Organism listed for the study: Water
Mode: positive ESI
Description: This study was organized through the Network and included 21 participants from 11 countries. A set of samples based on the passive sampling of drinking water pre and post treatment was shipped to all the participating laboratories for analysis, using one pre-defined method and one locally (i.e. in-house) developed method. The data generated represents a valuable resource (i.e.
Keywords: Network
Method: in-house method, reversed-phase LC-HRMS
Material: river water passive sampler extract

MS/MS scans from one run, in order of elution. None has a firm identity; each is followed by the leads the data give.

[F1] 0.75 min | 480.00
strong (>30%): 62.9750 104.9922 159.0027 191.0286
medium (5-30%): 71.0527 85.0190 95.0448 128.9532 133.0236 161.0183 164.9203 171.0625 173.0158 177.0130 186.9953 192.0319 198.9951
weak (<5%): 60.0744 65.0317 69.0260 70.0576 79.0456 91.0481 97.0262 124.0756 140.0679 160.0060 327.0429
Reads as inorganic or metal-containing ion. A better scan would help confirm this. (p = 0.78)

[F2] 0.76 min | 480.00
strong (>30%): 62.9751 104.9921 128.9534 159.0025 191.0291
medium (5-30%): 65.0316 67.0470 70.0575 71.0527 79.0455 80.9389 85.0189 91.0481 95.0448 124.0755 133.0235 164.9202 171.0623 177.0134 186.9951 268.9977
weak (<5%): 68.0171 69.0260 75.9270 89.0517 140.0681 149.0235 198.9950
Reads as inorganic or metal-containing ion. A better scan would help confirm this. (p = 0.78)

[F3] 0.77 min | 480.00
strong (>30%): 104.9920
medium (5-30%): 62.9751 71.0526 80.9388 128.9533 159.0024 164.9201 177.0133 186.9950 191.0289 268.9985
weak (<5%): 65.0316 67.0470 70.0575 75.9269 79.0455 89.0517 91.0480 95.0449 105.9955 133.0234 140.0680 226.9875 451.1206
Reads as inorganic or metal-containing ion. A better scan would help confirm this. (p = 0.78)
